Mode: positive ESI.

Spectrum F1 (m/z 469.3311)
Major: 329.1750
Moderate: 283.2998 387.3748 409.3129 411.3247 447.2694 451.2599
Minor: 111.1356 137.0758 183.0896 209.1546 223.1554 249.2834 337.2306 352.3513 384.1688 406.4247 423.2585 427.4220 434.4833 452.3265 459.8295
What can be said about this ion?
C28H46NaO4+; most likely C28H46O4 as [M+Na]+. No structure assigned. Confidence 0.81. It comes off at 1527 s.
Peak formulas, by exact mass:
- m/z 329.1750 C18H26NaO4+
- m/z 409.3129 C28H41O2+ (loss of H5NaO2)
- m/z 411.3247 C26H44NaO2+ (loss of C2H2O2)
Ranked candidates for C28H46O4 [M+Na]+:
- 4% bis(2-propylheptyl) benzene-1,2-dicarboxylate, CCCCCC(CCC)COC(=O)c1ccccc1C(=O)OCC(CCC)CCCCC
- 4% bis(5-methyl-2-propan-2-ylhexyl) benzene-1,2-dicarboxylate, CC(C)CCC(COC(=O)c1ccccc1C(=O)OCC(CCC(C)C)C(C)C)C(C)C
- 3% Didecyl phthalate, CCCCCCCCCCOC(=O)c1ccccc1C(=O)OCCCCCCCCCC
- 89% none of these

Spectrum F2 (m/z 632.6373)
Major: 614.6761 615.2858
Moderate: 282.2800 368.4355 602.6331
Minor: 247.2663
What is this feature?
The ion is C42H82NO2+. This scan alone may not settle the call. Much of the strong signal is not assigned to this ion. It comes off at 1528 s.

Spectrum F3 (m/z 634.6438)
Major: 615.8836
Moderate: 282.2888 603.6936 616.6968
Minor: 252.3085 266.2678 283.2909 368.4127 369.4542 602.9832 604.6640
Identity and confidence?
Reads as inorganic or metal-containing ion. This scan alone may not settle the call. Confidence 0.78. It comes off at 1530 s.

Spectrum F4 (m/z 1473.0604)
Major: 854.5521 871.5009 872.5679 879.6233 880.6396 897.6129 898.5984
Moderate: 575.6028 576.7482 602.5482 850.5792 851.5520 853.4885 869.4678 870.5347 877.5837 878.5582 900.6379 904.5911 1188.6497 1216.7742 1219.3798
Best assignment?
Best ion formula, uncertain: C81H152NO17P2+. Much of the strong signal is not assigned to this ion. It comes off at 1535 s.

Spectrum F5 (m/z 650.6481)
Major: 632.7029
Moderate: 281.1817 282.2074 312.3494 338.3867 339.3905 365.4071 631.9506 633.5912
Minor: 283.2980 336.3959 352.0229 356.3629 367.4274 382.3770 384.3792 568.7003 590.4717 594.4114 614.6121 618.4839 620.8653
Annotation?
Best ion formula, uncertain: C42H84NO3+. Much of the strong signal is not assigned to this ion. It comes off at 1537 s.

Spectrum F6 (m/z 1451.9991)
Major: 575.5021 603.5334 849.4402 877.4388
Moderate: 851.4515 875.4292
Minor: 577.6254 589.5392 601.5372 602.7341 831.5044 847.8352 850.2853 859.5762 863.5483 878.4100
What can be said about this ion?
Best ion formula, uncertain: C79H146NaO17P2+. This scan alone may not settle the call. Much of the strong signal is not assigned to this ion. It comes off at 1542 s.

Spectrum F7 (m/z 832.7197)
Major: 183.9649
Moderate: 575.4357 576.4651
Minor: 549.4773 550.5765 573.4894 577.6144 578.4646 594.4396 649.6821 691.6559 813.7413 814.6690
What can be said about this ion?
Best ion formula, uncertain: C48H99NO7P+. This scan alone may not settle the call. It comes off at 1546 s.

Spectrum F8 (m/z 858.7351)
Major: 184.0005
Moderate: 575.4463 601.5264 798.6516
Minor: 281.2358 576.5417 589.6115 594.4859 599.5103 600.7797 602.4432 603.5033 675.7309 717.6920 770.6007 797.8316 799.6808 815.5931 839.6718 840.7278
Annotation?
Best ion formula, uncertain: C50H101NO7P+. This scan alone may not settle the call. It comes off at 1547 s.

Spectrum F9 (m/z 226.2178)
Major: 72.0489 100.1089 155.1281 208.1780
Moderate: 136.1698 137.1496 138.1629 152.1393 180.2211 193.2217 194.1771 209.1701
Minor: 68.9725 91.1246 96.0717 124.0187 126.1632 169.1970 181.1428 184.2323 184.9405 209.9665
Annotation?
Best ion formula, uncertain: C14H28NO+. This scan alone may not settle the call. Much of the strong signal is not assigned to this ion. It comes off at 1550 s.

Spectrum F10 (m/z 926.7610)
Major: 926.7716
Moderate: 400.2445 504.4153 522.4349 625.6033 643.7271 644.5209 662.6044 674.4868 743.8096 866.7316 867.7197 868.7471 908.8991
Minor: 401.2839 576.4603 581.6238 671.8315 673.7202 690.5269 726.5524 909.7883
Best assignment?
Best ion formula, uncertain: C54H105NO8P+. This ion alone may not settle the call. It comes off at 1552 s.

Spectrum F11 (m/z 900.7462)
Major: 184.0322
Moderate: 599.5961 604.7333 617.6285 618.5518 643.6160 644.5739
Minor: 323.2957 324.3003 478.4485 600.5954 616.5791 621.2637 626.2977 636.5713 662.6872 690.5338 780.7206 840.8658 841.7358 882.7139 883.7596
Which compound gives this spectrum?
A weak lead: PC 44:1, C52H103NO8P, [M]+. Confidence 0.51. It comes off at 1553 s.
Peak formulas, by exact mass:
- m/z 323.2957 C21H39O2+
- m/z 617.6285 C42H81O2+

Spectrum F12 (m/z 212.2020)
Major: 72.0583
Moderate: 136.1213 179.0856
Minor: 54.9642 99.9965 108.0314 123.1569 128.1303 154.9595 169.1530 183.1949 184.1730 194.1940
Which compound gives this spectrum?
Best ion formula, uncertain: C13H26NO+. This scan alone may not settle the call. Confidence 0.84. It comes off at 1554 s.

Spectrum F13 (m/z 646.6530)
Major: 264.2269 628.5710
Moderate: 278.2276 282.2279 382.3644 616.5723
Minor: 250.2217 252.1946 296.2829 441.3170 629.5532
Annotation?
The ion is C43H84NO2+. This scan alone may not settle the call. Much of the strong signal is not assigned to this ion. It comes off at 1554 s.

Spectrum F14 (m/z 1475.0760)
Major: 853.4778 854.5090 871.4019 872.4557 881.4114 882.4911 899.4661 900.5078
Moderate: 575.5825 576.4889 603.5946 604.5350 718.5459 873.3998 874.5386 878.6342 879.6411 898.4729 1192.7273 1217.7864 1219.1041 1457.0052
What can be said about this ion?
Best ion formula, uncertain: C81H154NO17P2+. Much of the strong signal is not assigned to this ion. It comes off at 1556 s.

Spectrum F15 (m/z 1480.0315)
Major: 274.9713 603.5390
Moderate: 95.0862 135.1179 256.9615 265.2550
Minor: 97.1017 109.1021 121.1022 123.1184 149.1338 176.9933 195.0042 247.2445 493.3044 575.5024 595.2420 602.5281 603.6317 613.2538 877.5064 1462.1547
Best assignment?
C81H150NaO17P2+; most likely C81H150O17P2 as [M+Na]+. No structure assigned. Confidence 0.74. It comes off at 1556 s.
Peak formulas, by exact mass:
- m/z 95.0862 C7H11+
- m/z 135.1179 C10H15+
- m/z 176.9933 C3H7NaO5P+
- m/z 265.2550 C18H33O+
- m/z 274.9713 C3H10NaO9P2+

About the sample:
Source: Homo sapiens
Instrument: LTQ Orbitrap Velos
Strain: HEK293T
Treatment: viral protein orf9c plasmid
Time: 48 h
Material: cells
Project: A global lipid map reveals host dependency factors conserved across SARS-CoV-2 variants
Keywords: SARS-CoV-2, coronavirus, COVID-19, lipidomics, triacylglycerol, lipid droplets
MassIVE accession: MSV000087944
